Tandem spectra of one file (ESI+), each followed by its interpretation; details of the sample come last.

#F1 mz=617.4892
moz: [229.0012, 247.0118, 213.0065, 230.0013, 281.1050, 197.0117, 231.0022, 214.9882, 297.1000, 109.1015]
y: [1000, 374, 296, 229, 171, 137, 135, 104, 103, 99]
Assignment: By mass alone: 109.1015 C8H13+. No formula scored well. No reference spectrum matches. Observed at 365 s.

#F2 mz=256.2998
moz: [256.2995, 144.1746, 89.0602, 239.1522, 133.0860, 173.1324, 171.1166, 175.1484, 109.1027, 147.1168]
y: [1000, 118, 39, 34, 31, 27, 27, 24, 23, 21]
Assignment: Ion formula C17H38N+; adduct and structure open. A better scan would help confirm this. Observed at 342 s.

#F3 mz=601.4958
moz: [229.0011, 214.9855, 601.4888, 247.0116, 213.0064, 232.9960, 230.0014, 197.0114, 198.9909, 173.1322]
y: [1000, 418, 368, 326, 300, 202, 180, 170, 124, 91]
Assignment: By mass alone: 173.1322 C13H17+. No formula scored well. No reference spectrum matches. Observed at 357 s.

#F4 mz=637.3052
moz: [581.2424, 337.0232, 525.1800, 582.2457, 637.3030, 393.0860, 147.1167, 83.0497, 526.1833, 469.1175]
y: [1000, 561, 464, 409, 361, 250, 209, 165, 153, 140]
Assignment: Tentative composition C33H51O8P2+. Estimated probability 0.58. Observed at 339 s.
Fragment ions: m/z 637.3030 C33H51O8P2+ (precursor); m/z 581.2424 C29H43O8P2+ (C4H8 lost); m/z 525.1800 C25H35O8P2+; m/z 469.1175 C21H27O8P2+; m/z 393.0860 C15H23O8P2+; m/z 337.0232 C11H15O8P2+; m/z 147.1167 C11H15+; m/z 83.0497 C5H7O+
Structure candidates for C33H50O8P2 [M+H]+, most likely first: CC(C)(C)c1ccc(OP2(=O)OCC3(CO2)COP(=O)(Oc2ccc(C(C)(C)C)cc2C(C)(C)C)OC3)c(C(C)(C)C)c1, p=0.47; something else, p=0.53

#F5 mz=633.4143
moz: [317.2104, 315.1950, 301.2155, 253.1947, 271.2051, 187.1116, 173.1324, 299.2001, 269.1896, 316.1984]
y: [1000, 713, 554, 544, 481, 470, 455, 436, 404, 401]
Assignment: Tentative composition C40H57O6+. Estimated probability 0.81. Observed at 332 s.
Fragment ions: m/z 317.2104 C20H29O3+; m/z 315.1950 C20H27O3+; m/z 301.2155 C20H29O2+; m/z 299.2001 C20H27O2+; m/z 271.2051 C19H27O+; m/z 269.1896 C19H25O+; m/z 253.1947 C19H25+; m/z 187.1116 C13H15O+; m/z 173.1324 C13H17+

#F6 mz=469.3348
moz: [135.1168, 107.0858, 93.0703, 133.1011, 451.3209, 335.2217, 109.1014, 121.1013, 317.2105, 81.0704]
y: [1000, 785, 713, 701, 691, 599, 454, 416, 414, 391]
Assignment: By mass alone: 135.1168 C10H15+, 109.1014 C8H13+, 107.0858 C8H11+, 93.0703 C7H9+, 81.0704 C6H9+. No formula scored well. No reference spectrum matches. Observed at 320 s.

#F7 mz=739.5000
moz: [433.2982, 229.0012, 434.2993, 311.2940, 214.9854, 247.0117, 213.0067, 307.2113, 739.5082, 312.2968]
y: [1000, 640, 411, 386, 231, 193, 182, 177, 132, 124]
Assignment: Ranked ion formulas (unconfirmed): C40H72N2O8P+, score 0.08. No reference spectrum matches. Observed at 355 s.

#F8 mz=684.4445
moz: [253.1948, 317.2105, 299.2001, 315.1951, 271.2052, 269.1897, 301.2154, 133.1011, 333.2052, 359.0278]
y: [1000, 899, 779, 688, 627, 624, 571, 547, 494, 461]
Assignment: No formula scored well. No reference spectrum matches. Observed at 333 s.

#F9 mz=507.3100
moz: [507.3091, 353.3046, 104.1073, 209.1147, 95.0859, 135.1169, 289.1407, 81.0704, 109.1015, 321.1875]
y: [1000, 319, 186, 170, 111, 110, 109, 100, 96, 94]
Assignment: Tentative composition C30H44NaO5+. Another ion of the same compound would help confirm this. Estimated probability 0.65. Observed at 321 s.
Fragment ions: m/z 507.3091 C30H44NaO5+ (precursor); m/z 289.1407 C15H22NaO4+; m/z 209.1147 C10H18NaO3+; m/z 135.1169 C10H15+; m/z 109.1015 C8H13+; m/z 95.0859 C7H11+; m/z 81.0704 C6H9+

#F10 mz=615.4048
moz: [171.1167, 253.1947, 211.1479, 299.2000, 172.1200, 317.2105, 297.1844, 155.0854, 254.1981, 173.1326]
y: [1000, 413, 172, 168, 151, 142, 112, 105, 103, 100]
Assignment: Tentative composition C40H55O5+. Estimated probability 0.63. Observed at 322 s.
Fragment ions: m/z 317.2105 C20H29O3+; m/z 299.2000 C20H27O2+; m/z 297.1844 C20H25O2+; m/z 253.1947 C19H25+; m/z 211.1479 C16H19+; m/z 173.1326 C13H17+; m/z 171.1167 C13H15+; m/z 155.0854 C12H11+

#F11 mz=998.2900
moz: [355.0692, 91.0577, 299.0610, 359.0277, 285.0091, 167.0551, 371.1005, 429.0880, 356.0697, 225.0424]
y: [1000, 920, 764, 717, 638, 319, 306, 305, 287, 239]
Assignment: Reads as siloxane background ion. Estimated probability 0.95. Observed at 359 s.

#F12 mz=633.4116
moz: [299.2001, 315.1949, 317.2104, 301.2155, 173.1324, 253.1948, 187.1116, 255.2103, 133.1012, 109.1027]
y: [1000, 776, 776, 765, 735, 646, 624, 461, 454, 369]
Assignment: Tentative composition C40H57O6+. Estimated probability 0.81. Observed at 345 s.
Fragment ions: m/z 317.2104 C20H29O3+; m/z 315.1949 C20H27O3+; m/z 301.2155 C20H29O2+; m/z 299.2001 C20H27O2+; m/z 255.2103 C19H27+; m/z 253.1948 C19H25+; m/z 187.1116 C13H15O+; m/z 173.1324 C13H17+

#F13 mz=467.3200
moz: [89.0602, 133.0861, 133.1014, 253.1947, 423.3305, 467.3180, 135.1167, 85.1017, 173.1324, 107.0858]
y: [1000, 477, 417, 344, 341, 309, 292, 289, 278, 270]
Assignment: Tentative composition C27H47O4S+. Likely class: Steroids and steroid derivatives. Estimated probability 0.68. Observed at 325 s.
Fragment ions: m/z 467.3180 C27H47O4S+ (precursor); m/z 423.3305 C26H47O2S+ (CO2 lost); m/z 253.1947 C19H25+; m/z 173.1324 C13H17+; m/z 135.1167 C10H15+; m/z 107.0858 C8H11+; m/z 85.1017 C6H13+
Structure candidates for C27H46O4S [M+H]+, most likely first: cholesterol sulfate, CC(C)CCCC(C)C1CCC2C3CC=C4CC(OS(=O)(=O)O)CCC4(C)C3CCC12C, p=0.26; something else, p=0.74

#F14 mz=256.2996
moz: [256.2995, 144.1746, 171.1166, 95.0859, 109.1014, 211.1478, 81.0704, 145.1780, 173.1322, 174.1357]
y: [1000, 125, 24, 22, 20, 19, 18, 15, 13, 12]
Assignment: Ion formula C17H38N+; adduct and structure open. Observed at 322 s.

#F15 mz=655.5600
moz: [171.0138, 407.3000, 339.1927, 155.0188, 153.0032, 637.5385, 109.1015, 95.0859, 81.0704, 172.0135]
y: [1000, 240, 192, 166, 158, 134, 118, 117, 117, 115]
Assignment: By mass alone: 109.1015 C8H13+, 95.0859 C7H11+, 81.0704 C6H9+. No formula scored well. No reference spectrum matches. Observed at 350 s.

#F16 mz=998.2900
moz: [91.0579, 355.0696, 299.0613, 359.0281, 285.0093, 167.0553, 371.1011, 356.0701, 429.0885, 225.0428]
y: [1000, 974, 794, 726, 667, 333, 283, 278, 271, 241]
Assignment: Reads as siloxane background ion. Estimated probability 0.95. Observed at 353 s.

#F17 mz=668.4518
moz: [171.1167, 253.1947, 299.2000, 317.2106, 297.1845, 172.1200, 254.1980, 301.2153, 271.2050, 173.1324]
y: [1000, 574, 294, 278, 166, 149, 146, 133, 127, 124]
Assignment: Ranked ion formulas (unconfirmed): C40H62NO7+, score 0.64. If right, neutral C40H61NO7, [M+H]+. If C40H62NO7+: assigned ions: 317.2106 C20H29O3+, 301.2153 C20H29O2+, 299.2000 C20H27O2+, 297.1845 C20H25O2+, 271.2050 C19H27O+, 253.1947 C19H25+, 173.1324 C13H17+, 171.1167 C13H15+. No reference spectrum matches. Observed at 322 s.

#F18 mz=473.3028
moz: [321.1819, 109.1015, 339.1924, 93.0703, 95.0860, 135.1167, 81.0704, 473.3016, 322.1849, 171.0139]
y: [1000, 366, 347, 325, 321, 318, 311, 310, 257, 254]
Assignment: Tentative composition C30H42NaO3+. Another ion of the same compound would help confirm this. Estimated probability 0.89. Observed at 353 s.
Fragment ions: m/z 473.3016 C30H42NaO3+ (precursor); m/z 339.1924 C20H28NaO3+; m/z 321.1819 C20H26NaO2+; m/z 135.1167 C10H15+; m/z 109.1015 C8H13+; m/z 95.0860 C7H11+; m/z 93.0703 C7H9+; m/z 81.0704 C6H9+

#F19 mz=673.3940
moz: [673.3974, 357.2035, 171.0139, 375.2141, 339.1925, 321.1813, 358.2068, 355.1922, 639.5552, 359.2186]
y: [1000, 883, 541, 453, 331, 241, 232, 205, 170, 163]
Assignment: No formula scored well. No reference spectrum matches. Observed at 345 s.

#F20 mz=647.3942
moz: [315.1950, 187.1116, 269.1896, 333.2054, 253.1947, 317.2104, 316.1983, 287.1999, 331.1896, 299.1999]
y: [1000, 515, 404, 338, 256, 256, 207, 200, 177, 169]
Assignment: Tentative composition C40H55O7+. Another ion of the same compound would help confirm this. Estimated probability 0.76. Observed at 326 s.
Fragment ions: m/z 333.2054 C20H29O4+; m/z 331.1896 C20H27O4+; m/z 317.2104 C20H29O3+; m/z 315.1950 C20H27O3+; m/z 299.1999 C20H27O2+; m/z 287.1999 C19H27O2+; m/z 269.1896 C19H25O+; m/z 253.1947 C19H25+; m/z 187.1116 C13H15O+

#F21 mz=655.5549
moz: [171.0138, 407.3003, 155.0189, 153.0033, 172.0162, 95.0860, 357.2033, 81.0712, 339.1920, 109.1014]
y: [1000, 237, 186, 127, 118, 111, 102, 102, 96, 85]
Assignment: By mass alone: 109.1014 C8H13+, 95.0860 C7H11+. No formula scored well. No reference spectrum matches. Observed at 361 s.

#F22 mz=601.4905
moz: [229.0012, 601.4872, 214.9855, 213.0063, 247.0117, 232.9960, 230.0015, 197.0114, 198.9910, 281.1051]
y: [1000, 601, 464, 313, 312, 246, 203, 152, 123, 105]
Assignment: No formula scored well. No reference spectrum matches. Observed at 362 s.

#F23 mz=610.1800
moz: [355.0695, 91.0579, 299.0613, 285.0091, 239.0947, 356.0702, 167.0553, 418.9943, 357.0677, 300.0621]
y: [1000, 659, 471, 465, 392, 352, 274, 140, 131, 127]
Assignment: Reads as siloxane background ion. Estimated probability 0.95. Observed at 346 s.

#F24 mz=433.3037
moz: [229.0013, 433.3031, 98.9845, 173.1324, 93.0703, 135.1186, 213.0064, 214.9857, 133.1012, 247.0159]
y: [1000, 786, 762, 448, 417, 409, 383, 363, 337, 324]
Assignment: By mass alone: 173.1324 C13H17+, 93.0703 C7H9+. No formula scored well. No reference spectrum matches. Observed at 354 s.

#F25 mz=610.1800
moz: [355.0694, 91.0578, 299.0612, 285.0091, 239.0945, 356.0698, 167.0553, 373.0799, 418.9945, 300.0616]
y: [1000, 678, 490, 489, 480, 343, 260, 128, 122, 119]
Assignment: Reads as siloxane background ion. Estimated probability 0.95. Observed at 360 s.

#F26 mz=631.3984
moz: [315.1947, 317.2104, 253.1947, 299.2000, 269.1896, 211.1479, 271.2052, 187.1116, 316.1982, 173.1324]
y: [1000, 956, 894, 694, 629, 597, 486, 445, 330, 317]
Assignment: Ranked ion formulas (unconfirmed): C40H55O6+, score 0.68. If right, neutral C40H54O6, [M+H]+. If C40H55O6+: fragments: 317.2104 C20H29O3+, 315.1947 C20H27O3+, 299.2000 C20H27O2+, 271.2052 C19H27O+, 269.1896 C19H25O+, 253.1947 C19H25+, 211.1479 C16H19+, 187.1116 C13H15O+, 173.1324 C13H17+. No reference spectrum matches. Observed at 325 s.

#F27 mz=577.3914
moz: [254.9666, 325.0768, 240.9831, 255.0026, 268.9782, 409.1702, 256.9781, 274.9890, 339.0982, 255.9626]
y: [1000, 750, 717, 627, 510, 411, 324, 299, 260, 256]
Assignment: No formula scored well. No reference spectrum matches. Observed at 359 s.

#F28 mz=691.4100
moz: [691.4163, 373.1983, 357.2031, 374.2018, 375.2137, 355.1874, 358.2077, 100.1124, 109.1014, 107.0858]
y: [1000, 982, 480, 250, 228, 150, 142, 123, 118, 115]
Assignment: By mass alone: 109.1014 C8H13+, 107.0858 C8H11+, 100.1124 C6H14N+. No formula scored well. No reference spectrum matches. Observed at 329 s.

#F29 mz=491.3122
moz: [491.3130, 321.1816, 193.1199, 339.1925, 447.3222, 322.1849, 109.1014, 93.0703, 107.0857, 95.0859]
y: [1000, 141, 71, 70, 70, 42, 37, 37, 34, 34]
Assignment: Tentative composition C30H44NaO4+. Estimated probability 0.70. Observed at 336 s.
Fragment ions: m/z 491.3130 C30H44NaO4+ (precursor); m/z 447.3222 C29H44NaO2+ (CO2 lost); m/z 339.1925 C20H28NaO3+; m/z 321.1816 C20H26NaO2+; m/z 193.1199 C10H18NaO2+; m/z 109.1014 C8H13+; m/z 107.0857 C8H11+; m/z 95.0859 C7H11+; m/z 93.0703 C7H9+

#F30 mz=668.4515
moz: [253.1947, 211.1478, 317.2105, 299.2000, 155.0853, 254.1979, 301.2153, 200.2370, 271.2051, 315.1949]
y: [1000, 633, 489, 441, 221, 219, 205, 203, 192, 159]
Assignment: Tentative composition C40H62NO7+. Estimated probability 0.70. Observed at 334 s.
Fragment ions: m/z 317.2105 C20H29O3+; m/z 315.1949 C20H27O3+; m/z 301.2153 C20H29O2+; m/z 299.2000 C20H27O2+; m/z 271.2051 C19H27O+; m/z 253.1947 C19H25+; m/z 211.1478 C16H19+; m/z 200.2370 C13H30N+; m/z 155.0853 C12H11+

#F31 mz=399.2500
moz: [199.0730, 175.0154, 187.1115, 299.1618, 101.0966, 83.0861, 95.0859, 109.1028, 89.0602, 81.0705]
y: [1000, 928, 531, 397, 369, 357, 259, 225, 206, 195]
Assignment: [M+H]+ of C18H39O7P; best candidate, uncertain: Tri(butoxyethyl)phosphate, CCCCOCCOP(=O)(OCCOCCCC)OCCOCCCC. Estimated probability 0.58. Observed at 350 s.
Fragment ions: m/z 299.1618 C12H28O6P+; m/z 199.0730 C6H16O5P+; m/z 187.1115 C13H15O+; m/z 175.0154 C6H8O4P+; m/z 101.0966 C6H13O+; m/z 95.0859 C7H11+; m/z 89.0602 C4H9O2+; m/z 83.0861 C6H11+; m/z 81.0705 C6H9+
Structure candidates for C18H39O7P [M+H]+, most likely first: Tri(butoxyethyl)phosphate, CCCCOCCOP(=O)(OCCOCCCC)OCCOCCCC, p=0.58; something else, p=0.42

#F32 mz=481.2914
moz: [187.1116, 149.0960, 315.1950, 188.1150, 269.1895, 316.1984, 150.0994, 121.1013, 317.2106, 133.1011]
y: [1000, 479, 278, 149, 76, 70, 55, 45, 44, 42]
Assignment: Tentative composition C28H42NaO5+. A better scan would help confirm this. Estimated probability 0.73. Observed at 328 s.
Fragment ions: m/z 315.1950 C20H27O3+; m/z 269.1895 C19H25O+; m/z 187.1116 C13H15O+; m/z 149.0960 C10H13O+
Structure candidates for C28H42O5 [M+Na]+, most likely first: Chaxine B, CC(C)C(C)C=CC(C)C1CCC2C(=CC(=O)OC3(C)CCC(O)CC3=O)C(=O)CCC21C, p=0.14; something else, p=0.86

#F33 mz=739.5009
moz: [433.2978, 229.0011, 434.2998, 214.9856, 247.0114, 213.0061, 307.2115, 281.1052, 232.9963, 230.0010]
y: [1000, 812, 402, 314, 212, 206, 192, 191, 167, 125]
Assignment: Ranked ion formulas (unconfirmed): C40H72N2O8P+, score 0.20. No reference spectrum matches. Observed at 361 s.

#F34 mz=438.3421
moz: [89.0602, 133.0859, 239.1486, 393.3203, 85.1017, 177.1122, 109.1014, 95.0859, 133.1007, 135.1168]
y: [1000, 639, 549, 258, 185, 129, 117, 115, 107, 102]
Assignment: Mass differences fit CH3NO to 393.3203. Ranked ion formulas (unconfirmed): C22H48NO7+, score 0.76. If right, neutral C22H44O7, [M+NH4]+. If C22H48NO7+: peaks explained: 393.3203 C21H45O6+, 239.1486 C10H23O6+, 177.1122 C8H17O4+, 135.1168 C10H15+, 109.1014 C8H13+, 95.0859 C7H11+, 89.0602 C4H9O2+, 85.1017 C6H13+. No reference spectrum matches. Observed at 334 s.

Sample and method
Study organism: Homo sapiens
Instrument: Q Exactive
Study design: Soil collected beneath the left hip of two human corpses in a forensic decomposition study was sampled at multiple time points after placement. The design follows soil metabolite changes over days of decomposition, including before and after rupture.
Preparation in this study: Soil swab extracts analysed by LC-MS/MS on a Q Exactive; injection blanks and an extraction blank included.
Setting: pine forest
Material: soil beneath corpse left hip
Treatment: corpse decomposition
Health: pre rupture
Time: 0 days since placement
Data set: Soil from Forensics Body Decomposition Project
